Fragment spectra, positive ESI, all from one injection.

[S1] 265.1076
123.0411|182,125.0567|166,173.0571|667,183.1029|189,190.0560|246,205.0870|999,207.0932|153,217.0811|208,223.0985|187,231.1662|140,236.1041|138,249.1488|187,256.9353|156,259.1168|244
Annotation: Best ion formula, uncertain: C14H17O5+. This scan alone may not settle the call. Observed at 3.7 min.

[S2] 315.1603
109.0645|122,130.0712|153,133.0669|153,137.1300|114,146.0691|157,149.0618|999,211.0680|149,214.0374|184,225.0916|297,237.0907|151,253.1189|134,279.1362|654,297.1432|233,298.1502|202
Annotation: Ion formula C19H23O4+; adduct and structure open. This scan alone may not settle the call. Some main peaks are unassigned, so the spectrum may be mixed. Observed at 3.4 min.

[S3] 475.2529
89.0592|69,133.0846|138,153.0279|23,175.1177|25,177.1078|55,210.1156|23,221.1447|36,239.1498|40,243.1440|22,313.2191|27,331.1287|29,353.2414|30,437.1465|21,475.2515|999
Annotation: Best ion formula, uncertain: C21H40NaO10+. Another ion of the same compound would help confirm this. Observed at 3.7 min.

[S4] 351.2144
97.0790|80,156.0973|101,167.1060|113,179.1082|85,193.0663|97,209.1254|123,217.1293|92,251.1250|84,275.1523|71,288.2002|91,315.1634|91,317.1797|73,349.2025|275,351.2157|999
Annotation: Best ion formula, uncertain: C20H31O5+. This scan alone may not settle the call. Observed at 3.5 min.

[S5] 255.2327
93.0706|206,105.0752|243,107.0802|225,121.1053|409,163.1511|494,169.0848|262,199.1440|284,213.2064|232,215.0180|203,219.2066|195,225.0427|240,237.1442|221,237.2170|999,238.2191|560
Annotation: C16H31O2+; most likely C16H30O2 as [M+H]+. No structure assigned. Some main peaks are unassigned, so the spectrum may be mixed. Observed at 3.5 min.

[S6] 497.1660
143.1066|81 [C8H15O2+],151.0390|999 [C8H7O3+],169.0493|220 [C8H9O4+],170.0536|122,181.0461|68,185.0799|78 [C9H13O4+],186.0912|90,189.0401|74 [C7H9O6+],273.0974|64 [C12H17O7+],285.1142|65,295.0835|204,313.0938|370 [C14H17O8+],314.1088|74,495.2705|83
Annotation: C23H29O12+; most likely C23H28O12 as [M+H]+. No structure assigned. Observed at 3.3 min.
Possible structures for C23H28O12 [M+H]+ (probability): COc1cc(C(=O)OCC2OC(Oc3cc(OC)c(OC)c(OC)c3)C(O)C(O)C2O)ccc1O (0.15); not listed (0.85)

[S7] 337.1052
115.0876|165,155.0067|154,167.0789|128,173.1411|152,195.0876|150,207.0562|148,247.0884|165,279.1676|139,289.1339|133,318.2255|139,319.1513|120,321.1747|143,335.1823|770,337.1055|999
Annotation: Best ion formula, uncertain: C18H18NaO5+. Another ion of the same compound would help confirm this. Some main peaks are unassigned, so the spectrum may be mixed. Observed at 3.4 min.

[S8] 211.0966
105.0357|342,106.0364|77,149.0607|999 [C9H9O2+ from *CCOC(=O)c1ccccc1],150.0745|62,211.0930|127
Annotation: [M+H]+ of C11H14O4, probably 2-(2-Hydroxyethoxy)ethyl benzoate, O=C(OCCOCCO)c1ccccc1. This scan alone may not settle the call. Observed at 3.3 min.
Possible structures for C11H14O4 [M+H]+ (probability): 2-(2-Hydroxyethoxy)ethyl benzoate, O=C(OCCOCCO)c1ccccc1 (0.72); not listed (0.28)

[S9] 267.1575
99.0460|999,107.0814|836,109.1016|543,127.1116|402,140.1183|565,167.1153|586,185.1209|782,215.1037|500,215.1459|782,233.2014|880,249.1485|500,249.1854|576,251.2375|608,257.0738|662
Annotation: Precursor loses H2O to 249.1485. Fragments with one fitting formula: 109.1016 C8H13+. Observed at 3.4 min.

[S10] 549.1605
131.0483|35 [C9H7O+],222.1408|31,233.0773|58 [C11H14NaO4+],255.0237|40,260.1808|31,271.0979|31 [C16H15O4+],279.0107|36 [C10H8NaO8+],289.1223|31 [C20H17O2+],323.1827|30,337.1064|248 [C18H18NaO5+],338.1118|57,400.1964|37,477.2820|32,549.1584|999 [C24H30NaO13+ (precursor)]
Annotation: Best ion formula, uncertain: C24H30NaO13+. This scan alone may not settle the call. Observed at 3.3 min.

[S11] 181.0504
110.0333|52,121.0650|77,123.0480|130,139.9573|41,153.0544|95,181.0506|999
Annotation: Best ion formula, uncertain: C9H9O4+. This scan alone may not settle the call. Observed at 3.3 min.

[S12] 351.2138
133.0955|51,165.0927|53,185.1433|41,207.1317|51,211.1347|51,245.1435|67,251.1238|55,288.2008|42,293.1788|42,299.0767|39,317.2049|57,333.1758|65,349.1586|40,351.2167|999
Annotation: Best ion formula, uncertain: C20H31O5+. This scan alone may not settle the call. Observed at 3.4 min.

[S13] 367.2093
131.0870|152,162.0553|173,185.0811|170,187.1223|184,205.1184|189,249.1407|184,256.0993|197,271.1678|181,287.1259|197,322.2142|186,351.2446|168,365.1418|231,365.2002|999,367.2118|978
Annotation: Best ion formula, uncertain: C18H32NaO6+. This scan alone may not settle the call. Some main peaks are unassigned, so the spectrum may be mixed. Observed at 3.5 min.

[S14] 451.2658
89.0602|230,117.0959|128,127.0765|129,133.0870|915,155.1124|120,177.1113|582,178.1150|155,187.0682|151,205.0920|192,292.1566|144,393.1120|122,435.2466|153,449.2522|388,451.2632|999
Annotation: Fragments with one fitting formula: 127.0765 C7H11O2+, 89.0602 C4H9O2+. Commonly read as 89.0602 (polyethylene glycol unit), though other structures fit. Observed at 3.7 min.

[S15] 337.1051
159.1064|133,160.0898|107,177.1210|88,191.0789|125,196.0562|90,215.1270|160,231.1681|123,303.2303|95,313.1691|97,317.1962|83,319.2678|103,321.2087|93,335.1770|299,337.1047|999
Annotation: Best ion formula, uncertain: C18H18NaO5+. Another ion of the same compound would help confirm this. Observed at 3.6 min.

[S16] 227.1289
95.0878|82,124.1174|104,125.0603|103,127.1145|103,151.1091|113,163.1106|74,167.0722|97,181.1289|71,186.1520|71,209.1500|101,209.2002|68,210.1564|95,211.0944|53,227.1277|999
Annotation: Ion formula C12H19O4+; adduct and structure open. This scan alone may not settle the call. Observed at 3.7 min.

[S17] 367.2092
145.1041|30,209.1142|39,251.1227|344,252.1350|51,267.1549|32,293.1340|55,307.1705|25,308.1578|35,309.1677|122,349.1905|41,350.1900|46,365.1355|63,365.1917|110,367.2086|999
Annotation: Best ion formula, uncertain: C18H32NaO6+. This scan alone may not settle the call. Observed at 3.4 min.

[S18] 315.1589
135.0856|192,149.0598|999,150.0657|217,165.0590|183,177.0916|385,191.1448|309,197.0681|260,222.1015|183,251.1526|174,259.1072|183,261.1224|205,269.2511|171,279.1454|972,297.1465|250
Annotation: C19H23O4+; most likely C19H22O4 as [M+H]+. No structure assigned. Some main peaks are unassigned, so the spectrum may be mixed. Observed at 3.3 min.

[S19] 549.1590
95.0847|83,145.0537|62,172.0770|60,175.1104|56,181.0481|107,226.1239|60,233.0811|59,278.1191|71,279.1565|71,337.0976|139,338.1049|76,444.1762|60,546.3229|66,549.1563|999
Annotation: Best ion formula, uncertain: C24H30NaO13+. This scan alone may not settle the call. Observed at 3.2 min.

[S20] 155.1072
85.0293|128 [C4H5O2+],93.0684|224,95.0522|194,95.0849|187 [C7H11+],109.0998|272 [C8H13+],111.0785|165,155.1050|999 [C9H15O2+ (precursor)]
Annotation: C9H15O2+; most likely C9H14O2 as [M+H]+. No structure assigned. Observed at 3.6 min.

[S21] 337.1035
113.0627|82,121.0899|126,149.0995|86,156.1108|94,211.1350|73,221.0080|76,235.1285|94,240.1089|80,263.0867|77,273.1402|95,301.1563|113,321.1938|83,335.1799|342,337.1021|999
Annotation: Best ion formula, uncertain: C18H18NaO5+. Another ion of the same compound would help confirm this. Observed at 3.4 min.

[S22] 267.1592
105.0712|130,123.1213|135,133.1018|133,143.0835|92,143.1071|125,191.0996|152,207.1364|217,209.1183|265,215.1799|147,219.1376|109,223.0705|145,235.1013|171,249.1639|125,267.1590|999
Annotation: Best ion formula, uncertain: C15H23O4+. Observed at 3.6 min.

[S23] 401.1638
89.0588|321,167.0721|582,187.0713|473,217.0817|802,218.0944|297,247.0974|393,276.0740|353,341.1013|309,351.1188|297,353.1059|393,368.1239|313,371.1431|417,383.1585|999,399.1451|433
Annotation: Fragments with one fitting formula: 89.0588 C4H9O2+. Commonly read as 89.0588 (polyethylene glycol unit), though other structures fit. Observed at 3.6 min.

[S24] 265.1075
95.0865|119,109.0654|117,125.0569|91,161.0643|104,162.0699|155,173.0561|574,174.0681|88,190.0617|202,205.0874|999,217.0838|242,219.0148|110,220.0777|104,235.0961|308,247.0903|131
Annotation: Ion formula C14H17O5+; adduct and structure open. This scan alone may not settle the call. Observed at 3.6 min.

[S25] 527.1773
181.0495|999 [C9H9O4+],182.0526|132,185.0817|233 [C9H13O4+],199.0591|105 [C9H11O5+],325.0925|52 [C15H17O8+],343.1038|180 [C15H19O9+]
Annotation: [M+H]+ of C24H30O13; a weak lead is COc1cc(C(=O)OCC2OC(Oc3cc(OC)c(OC)c(OC)c3)C(O)C(O)C2O)cc(OC)c1O or something close to it. Observed at 3.2 min.
Possible structures for C24H30O13 [M+H]+ (probability): COc1cc(C(=O)OCC2OC(Oc3cc(OC)c(OC)c(OC)c3)C(O)C(O)C2O)cc(OC)c1O (0.12); COc1cc(OC)c(OC2OC(COC(=O)c3cc(OC)c(O)c(OC)c3)C(O)C(O)C2O)c(OC)c1 (in silico) (0.04); not listed (0.84)

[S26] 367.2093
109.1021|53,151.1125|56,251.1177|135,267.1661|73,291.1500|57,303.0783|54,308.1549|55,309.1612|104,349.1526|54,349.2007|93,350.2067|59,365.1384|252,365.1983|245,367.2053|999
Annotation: Best ion formula, uncertain: C18H32NaO6+. This scan alone may not settle the call. Observed at 3.3 min.

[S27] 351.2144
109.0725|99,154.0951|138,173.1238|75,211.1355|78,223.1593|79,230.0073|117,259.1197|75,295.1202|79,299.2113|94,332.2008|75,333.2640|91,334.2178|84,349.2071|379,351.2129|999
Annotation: Best ion formula, uncertain: C20H31O5+. This scan alone may not settle the call. Observed at 3.7 min.

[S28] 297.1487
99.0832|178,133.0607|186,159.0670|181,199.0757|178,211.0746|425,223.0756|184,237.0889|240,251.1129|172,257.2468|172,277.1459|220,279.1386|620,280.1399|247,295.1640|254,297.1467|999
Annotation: Ion formula C19H21O3+; adduct and structure open. Observed at 3.3 min.

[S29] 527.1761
181.0499|999 [C9H9O4+],182.0532|92,185.0807|228 [C9H13O4+],199.0607|140 [C9H11O5+],325.0898|59 [C15H17O8+],343.1019|188 [C15H19O9+]
Annotation: [M+H]+ of C24H30O13; a weak lead is COc1cc(C(=O)OCC2OC(Oc3cc(OC)c(OC)c(OC)c3)C(O)C(O)C2O)cc(OC)c1O or something close to it. Observed at 3.3 min.
Possible structures for C24H30O13 [M+H]+ (probability): COc1cc(C(=O)OCC2OC(Oc3cc(OC)c(OC)c(OC)c3)C(O)C(O)C2O)cc(OC)c1O (0.12); COc1cc(OC)c(OC2OC(COC(=O)c3cc(OC)c(O)c(OC)c3)C(O)C(O)C2O)c(OC)c1 (in silico) (0.04); not listed (0.84)

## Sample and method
Organism or sample type: Homo sapiens
MS platform: maXis
Preparation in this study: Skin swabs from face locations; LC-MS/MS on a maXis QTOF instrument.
Time: day 1, 24 hours after first use
Treatment: Colgate facial cleanser
Material: facial skin swab
Data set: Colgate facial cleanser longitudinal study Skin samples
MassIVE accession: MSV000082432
